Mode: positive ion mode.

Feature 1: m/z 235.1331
Big peaks (40-100%): [217.1224 [C14H17O2+], 179.0704 [C10H11O3+]]
Mid-size peaks (10-40%): [179.1071 [C11H15O2+], 143.0324, 91.8942, 69.0275, 69.0223, 69.0053, 68.9946, 68.9875, 68.9703]
Small peaks (0-10%): [91.9235, 69.0537, 69.0446]
Interpretation: Likely formula C14H18O3 ([M+H]+, ion C14H19O3+). Confidence 0.80. tR 597 s.

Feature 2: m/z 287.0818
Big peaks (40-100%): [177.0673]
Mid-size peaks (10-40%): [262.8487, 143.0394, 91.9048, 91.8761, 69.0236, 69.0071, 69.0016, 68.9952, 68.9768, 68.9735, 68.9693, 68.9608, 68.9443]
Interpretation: Best ion formula, uncertain: C9H21O6P2+. This scan alone may not settle the call. Some main peaks are unassigned, so the spectrum may be mixed. tR 625 s.

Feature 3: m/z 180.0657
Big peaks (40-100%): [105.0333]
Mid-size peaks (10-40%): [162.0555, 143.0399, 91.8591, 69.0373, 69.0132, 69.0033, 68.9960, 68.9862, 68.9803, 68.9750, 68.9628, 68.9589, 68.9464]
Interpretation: Tentatively Hippuric acid, O=C(O)CNC(=O)c1ccccc1 or a related isomer (C9H9NO3, [M+H]+). Some main peaks are unassigned, so the spectrum may be mixed. tR 634 s.

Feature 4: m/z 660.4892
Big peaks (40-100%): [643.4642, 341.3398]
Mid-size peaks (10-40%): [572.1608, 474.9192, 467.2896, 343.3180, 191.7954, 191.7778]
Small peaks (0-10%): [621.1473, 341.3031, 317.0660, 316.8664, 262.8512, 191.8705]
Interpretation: Ranked ion formulas (unconfirmed): C36H67N3NaO6+, score 0.97. Top candidate: [M+Na]+ of C36H67N3O6. Under C36H67N3NaO6+: fragments: 643.4642 C36H64N2NaO6+, 341.3398 C22H45O2+. tR 636 s.

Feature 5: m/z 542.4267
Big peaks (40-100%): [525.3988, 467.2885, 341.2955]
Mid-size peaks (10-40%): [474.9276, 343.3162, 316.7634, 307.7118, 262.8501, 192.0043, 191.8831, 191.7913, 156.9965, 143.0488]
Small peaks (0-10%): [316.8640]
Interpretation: Precursor loses NH3 to 525.3988. tR 669 s.

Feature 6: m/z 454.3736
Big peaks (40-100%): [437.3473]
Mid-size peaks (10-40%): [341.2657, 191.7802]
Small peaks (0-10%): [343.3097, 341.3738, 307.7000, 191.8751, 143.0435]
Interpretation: Precursor loses NH3 to 437.3473. tR 674 s.

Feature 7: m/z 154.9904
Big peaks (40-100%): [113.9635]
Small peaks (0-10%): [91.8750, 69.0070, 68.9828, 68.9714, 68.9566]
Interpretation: Reads as inorganic or metal-containing ion. This scan alone may not settle the call. Confidence 0.78. tR 692 s.

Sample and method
Organism: Homo sapiens
Acquired on: LTQ Orbitrap
Run details: method: positive ionization, DDA, LTQ Orbitrap; material: urine; treatment: blueberry (Vaccinium corymbosum) supplement; time: 30 min
Data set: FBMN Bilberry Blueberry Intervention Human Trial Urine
